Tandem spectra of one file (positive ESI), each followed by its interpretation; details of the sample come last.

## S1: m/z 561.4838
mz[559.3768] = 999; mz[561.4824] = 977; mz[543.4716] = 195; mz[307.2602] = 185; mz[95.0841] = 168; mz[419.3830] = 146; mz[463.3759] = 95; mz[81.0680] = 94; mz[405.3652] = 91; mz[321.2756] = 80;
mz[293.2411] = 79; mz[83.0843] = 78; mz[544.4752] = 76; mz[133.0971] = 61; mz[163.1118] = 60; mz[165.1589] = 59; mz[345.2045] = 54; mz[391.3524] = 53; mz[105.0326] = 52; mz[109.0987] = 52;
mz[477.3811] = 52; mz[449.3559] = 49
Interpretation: Tentative composition C36H65O4+. This scan alone may not settle the call. Eluted at 6.7 min.

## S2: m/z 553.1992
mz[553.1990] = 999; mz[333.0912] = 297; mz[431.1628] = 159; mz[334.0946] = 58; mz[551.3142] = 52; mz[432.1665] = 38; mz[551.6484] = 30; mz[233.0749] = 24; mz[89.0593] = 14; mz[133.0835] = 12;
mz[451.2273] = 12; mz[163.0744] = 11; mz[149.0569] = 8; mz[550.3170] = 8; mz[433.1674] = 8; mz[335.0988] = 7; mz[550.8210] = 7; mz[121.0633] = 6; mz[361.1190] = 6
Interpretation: Tentative composition C28H34NaO10+. This scan alone may not settle the call. Eluted at 6.8 min.

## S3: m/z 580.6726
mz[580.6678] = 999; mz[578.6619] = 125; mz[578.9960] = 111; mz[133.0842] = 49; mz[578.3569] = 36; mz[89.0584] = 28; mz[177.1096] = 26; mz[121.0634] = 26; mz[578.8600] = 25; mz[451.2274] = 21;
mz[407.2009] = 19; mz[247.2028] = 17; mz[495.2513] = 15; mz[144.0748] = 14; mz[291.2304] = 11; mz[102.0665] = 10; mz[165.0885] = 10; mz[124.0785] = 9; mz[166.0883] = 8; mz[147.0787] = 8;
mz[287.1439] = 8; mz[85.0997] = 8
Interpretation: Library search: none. No formula scored well. By mass alone: 89.0584 C4H9O2+, 85.0997 C6H13+. Possible markers: 89.0584 (polyethylene glycol unit). Eluted at 6.8 min.

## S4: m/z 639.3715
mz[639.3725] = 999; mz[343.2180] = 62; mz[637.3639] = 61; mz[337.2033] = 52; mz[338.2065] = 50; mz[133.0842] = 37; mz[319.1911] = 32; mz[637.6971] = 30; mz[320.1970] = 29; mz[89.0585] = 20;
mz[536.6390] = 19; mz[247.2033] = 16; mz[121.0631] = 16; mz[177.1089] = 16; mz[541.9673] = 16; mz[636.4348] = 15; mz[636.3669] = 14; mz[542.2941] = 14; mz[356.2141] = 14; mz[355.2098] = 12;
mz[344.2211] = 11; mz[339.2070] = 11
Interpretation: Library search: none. No formula scored well. By mass alone: 89.0585 C4H9O2+. Possible markers: 89.0585 (polyethylene glycol unit). Eluted at 6.8 min.

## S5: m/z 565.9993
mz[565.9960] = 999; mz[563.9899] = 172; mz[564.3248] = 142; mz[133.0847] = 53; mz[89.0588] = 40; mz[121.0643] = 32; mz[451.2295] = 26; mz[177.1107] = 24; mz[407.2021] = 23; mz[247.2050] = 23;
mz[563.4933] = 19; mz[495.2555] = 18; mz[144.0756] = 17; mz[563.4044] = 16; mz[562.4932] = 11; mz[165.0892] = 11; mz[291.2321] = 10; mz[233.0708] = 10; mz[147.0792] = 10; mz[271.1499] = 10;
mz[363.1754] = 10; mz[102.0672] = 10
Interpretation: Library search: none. No formula scored well. By mass alone: 89.0588 C4H9O2+. Possible markers: 89.0588 (polyethylene glycol unit). Eluted at 6.8 min.

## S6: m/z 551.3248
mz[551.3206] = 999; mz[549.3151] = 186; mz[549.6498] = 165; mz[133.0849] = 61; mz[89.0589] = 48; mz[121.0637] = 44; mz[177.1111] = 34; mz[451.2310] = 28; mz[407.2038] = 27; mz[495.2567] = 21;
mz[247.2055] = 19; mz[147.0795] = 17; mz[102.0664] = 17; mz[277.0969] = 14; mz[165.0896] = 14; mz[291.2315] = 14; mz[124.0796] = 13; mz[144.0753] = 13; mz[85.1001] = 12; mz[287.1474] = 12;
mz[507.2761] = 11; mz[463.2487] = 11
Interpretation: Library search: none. No formula scored well. By mass alone: 144.0753 C5H10N3O2+, 89.0589 C4H9O2+, 85.1001 C6H13+. Possible markers: 89.0589 (polyethylene glycol unit). Eluted at 6.8 min.

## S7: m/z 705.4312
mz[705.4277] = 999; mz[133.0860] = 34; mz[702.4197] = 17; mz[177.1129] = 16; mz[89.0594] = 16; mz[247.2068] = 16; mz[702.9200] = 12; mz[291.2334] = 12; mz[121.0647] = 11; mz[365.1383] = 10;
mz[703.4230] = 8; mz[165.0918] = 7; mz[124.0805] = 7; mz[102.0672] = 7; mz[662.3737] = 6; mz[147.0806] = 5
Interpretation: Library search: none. Ranked ion formulas (unconfirmed): C36H66O11P+ (88% of fragment height). By mass alone: 89.0594 C4H9O2+. Possible markers: 89.0594 (polyethylene glycol unit). Eluted at 6.9 min.

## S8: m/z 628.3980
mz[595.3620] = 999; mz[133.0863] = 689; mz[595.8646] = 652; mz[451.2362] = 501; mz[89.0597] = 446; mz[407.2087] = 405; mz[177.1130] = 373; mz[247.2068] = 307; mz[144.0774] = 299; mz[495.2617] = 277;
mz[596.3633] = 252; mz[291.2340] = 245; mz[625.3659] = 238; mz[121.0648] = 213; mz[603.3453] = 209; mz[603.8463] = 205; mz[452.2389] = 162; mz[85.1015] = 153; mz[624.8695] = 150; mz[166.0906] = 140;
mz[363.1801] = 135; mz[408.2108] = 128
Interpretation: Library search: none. No formula scored well. By mass alone: 89.0597 C4H9O2+, 85.1015 C6H13+. Possible markers: 89.0597 (polyethylene glycol unit). Eluted at 6.9 min.

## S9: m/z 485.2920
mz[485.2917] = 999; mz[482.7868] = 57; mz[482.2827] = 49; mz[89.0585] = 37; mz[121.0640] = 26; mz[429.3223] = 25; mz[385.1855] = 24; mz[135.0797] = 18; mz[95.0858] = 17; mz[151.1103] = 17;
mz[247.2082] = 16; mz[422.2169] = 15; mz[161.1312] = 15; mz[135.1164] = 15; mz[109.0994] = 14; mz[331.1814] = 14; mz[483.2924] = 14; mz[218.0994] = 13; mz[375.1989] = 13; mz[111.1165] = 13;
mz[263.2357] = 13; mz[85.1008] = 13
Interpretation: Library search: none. No formula scored well. By mass alone: 111.1165 C8H15+, 89.0585 C4H9O2+, 85.1008 C6H13+. Possible markers: 89.0585 (polyethylene glycol unit). Eluted at 7.0 min.

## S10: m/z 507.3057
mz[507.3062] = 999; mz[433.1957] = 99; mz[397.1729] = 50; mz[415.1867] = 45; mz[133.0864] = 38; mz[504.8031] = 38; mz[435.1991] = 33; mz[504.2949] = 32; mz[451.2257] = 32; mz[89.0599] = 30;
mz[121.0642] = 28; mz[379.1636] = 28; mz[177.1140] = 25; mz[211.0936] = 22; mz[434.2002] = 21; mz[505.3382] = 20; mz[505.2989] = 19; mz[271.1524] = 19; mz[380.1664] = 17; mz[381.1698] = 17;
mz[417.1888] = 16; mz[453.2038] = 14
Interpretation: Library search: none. No formula scored well. By mass alone: 89.0599 C4H9O2+. Possible markers: 89.0599 (polyethylene glycol unit). Eluted at 7.0 min.

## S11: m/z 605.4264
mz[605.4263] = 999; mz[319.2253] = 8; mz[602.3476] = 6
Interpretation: Ion C32H61O10+, likely [2M+H]+ of C16H30O5; structure open. This ion alone may not settle the call. Eluted at 7.0 min.
Annotated peaks: 605.4263 = C32H61O10+ (precursor) | 319.2253 = C20H31O3+

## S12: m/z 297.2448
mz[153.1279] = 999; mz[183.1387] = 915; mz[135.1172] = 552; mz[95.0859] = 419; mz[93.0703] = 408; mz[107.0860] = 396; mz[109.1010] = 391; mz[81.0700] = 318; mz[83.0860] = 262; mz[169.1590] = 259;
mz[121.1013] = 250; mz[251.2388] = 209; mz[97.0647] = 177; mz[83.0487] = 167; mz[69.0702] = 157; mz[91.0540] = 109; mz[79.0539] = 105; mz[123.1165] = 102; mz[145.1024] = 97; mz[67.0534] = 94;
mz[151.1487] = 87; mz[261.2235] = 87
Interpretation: Composition C18H33O3+; not identified further. Eluted at 7.1 min.
Annotated peaks: 261.2235 = C18H29O+ | 251.2388 = C17H31O+ | 183.1387 = C11H19O2+ | 169.1590 = C11H21O+ | 153.1279 = C10H17O+ | 151.1487 = C11H19+ | 145.1024 = C11H13+ | 135.1172 = C10H15+ | 123.1165 = C9H15+ | 121.1013 = C9H13+ | 109.1010 = C8H13+ | 107.0860 = C8H11+ | 97.0647 = C6H9O+ | 95.0859 = C7H11+ | 93.0703 = C7H9+ | 91.0540 = C7H7+ | 83.0860 = C6H11+ | 83.0487 = C5H7O+ | 81.0700 = C6H9+ | 79.0539 = C6H7+ | 69.0702 = C5H9+ | 67.0534 = C5H7+

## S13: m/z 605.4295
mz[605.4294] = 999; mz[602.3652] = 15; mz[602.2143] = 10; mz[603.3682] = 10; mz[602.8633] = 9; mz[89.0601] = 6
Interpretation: Tentative composition C32H61O10+. This ion alone may not settle the call. Eluted at 7.1 min.

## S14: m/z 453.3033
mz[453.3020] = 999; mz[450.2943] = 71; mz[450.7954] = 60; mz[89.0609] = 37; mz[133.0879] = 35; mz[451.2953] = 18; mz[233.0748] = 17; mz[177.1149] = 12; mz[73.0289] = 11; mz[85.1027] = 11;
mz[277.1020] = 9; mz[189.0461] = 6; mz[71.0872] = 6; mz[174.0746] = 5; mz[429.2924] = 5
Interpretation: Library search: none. No formula scored well. By mass alone: 89.0609 C4H9O2+, 85.1027 C6H13+, 73.0289 C3H5O2+, 71.0872 C5H11+. Possible markers: 89.0609 (polyethylene glycol unit). Eluted at 7.1 min.

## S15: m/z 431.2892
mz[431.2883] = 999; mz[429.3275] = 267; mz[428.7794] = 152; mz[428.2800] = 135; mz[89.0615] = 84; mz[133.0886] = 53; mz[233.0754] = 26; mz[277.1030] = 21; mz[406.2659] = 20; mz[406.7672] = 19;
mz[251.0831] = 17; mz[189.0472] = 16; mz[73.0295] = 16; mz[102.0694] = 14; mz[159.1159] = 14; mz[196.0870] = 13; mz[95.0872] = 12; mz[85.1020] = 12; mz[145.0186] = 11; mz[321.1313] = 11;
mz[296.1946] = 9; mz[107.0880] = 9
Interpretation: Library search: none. No formula scored well. By mass alone: 89.0615 C4H9O2+, 73.0295 C3H5O2+. Possible markers: 89.0615 (polyethylene glycol unit). Eluted at 7.2 min.

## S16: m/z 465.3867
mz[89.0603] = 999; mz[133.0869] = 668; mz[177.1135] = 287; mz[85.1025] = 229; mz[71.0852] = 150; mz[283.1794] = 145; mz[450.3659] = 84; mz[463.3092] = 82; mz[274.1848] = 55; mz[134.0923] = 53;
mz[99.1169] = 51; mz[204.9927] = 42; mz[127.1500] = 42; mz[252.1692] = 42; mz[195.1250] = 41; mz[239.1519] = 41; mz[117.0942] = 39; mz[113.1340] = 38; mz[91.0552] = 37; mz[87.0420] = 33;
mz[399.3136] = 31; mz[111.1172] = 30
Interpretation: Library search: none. No formula scored well. By mass alone: 99.1169 C7H15+, 89.0603 C4H9O2+, 85.1025 C6H13+, 71.0852 C5H11+. Possible markers: 89.0603 (polyethylene glycol unit). Eluted at 7.3 min.

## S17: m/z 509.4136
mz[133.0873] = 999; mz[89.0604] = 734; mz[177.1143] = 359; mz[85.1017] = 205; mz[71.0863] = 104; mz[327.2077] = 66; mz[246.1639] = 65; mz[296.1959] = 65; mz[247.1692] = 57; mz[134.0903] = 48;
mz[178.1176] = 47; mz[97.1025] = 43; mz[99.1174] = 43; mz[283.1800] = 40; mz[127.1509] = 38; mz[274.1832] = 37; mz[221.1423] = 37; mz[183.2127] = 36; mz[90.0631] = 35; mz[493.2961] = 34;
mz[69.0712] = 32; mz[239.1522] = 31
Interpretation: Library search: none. No formula scored well. By mass alone: 89.0604 C4H9O2+, 85.1017 C6H13+, 71.0863 C5H11+. Possible markers: 89.0604 (polyethylene glycol unit). Eluted at 7.3 min.

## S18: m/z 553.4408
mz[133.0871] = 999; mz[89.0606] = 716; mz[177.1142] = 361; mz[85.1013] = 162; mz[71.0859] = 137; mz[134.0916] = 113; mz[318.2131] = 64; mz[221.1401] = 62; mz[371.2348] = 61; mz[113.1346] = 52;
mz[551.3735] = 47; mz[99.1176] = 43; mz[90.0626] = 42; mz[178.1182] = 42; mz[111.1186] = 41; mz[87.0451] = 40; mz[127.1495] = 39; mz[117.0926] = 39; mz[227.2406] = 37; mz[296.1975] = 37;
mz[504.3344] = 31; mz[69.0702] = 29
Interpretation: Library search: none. No formula scored well. By mass alone: 89.0606 C4H9O2+, 85.1013 C6H13+, 71.0859 C5H11+. Possible markers: 89.0606 (polyethylene glycol unit). Eluted at 7.3 min.

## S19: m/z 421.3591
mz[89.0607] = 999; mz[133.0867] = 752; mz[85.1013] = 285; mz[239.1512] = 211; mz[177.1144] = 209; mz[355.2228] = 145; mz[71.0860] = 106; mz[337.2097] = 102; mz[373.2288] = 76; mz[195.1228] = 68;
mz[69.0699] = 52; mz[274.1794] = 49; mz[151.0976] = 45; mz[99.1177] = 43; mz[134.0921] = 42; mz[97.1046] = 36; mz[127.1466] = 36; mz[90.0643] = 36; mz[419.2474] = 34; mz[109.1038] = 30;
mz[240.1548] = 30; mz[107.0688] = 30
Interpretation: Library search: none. No formula scored well. By mass alone: 89.0607 C4H9O2+, 85.1013 C6H13+, 71.0860 C5H11+, 69.0699 C5H9+. Possible markers: 89.0607 (polyethylene glycol unit). Eluted at 7.3 min.

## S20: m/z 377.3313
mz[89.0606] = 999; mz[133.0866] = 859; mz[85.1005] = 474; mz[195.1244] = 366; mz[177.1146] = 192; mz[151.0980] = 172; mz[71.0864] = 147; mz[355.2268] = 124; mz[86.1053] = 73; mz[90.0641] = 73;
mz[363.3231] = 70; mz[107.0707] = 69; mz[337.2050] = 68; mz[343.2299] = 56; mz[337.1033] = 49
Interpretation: Tentative composition C21H45O5+. This scan alone may not settle the call. Eluted at 7.4 min.
Chance of each structure for C21H44O5 [M+H]+: 28% 2-[2-[2-(2-tridecoxyethoxy)ethoxy]ethoxy]ethanol, CCCCCCCCCCCCCOCCOCCOCCOCCO | 72% other
Annotated peaks: 195.1244 = C8H19O5+ | 151.0980 = C6H15O4+ | 107.0707 = C4H11O3+ | 85.1005 = C6H13+ | 71.0864 = C5H11+

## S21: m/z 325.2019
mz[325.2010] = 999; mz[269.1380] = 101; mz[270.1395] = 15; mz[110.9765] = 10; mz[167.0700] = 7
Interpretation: Ion C16H30NaO5+, likely [M+Na]+ of C16H30O5; structure open. This ion alone may not settle the call. Eluted at 7.4 min.
Annotated peaks: 325.2010 = C16H30NaO5+ (precursor) | 269.1380 = C12H22NaO5+

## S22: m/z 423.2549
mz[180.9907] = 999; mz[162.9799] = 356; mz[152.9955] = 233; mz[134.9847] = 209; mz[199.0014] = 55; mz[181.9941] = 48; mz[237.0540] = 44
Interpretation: Tentatively dibutyl 2-dibutoxyphosphorylbutanedioate, CCCCOC(=O)CC(C(=O)OCCCC)P(=O)(OCCCC)OCCCC (C20H39O7P, [M+H]+). This scan alone may not settle the call. Eluted at 7.5 min.
Chance of each structure for C20H39O7P [M+H]+: 58% dibutyl 2-dibutoxyphosphorylbutanedioate, CCCCOC(=O)CC(C(=O)OCCCC)P(=O)(OCCCC)OCCCC | 42% other
Annotated peaks: 237.0540 = C8H14O6P+ | 180.9907 = C4H6O6P+ | 162.9799 = C4H4O5P+ | 152.9955 = C3H6O5P+ | 134.9847 = C3H4O4P+

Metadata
Source: Homo sapiens
Mass spectrometer: maXis
Material: rectal swab
Treatment: after probiotic supplement
Clinical group: pregnant
Method: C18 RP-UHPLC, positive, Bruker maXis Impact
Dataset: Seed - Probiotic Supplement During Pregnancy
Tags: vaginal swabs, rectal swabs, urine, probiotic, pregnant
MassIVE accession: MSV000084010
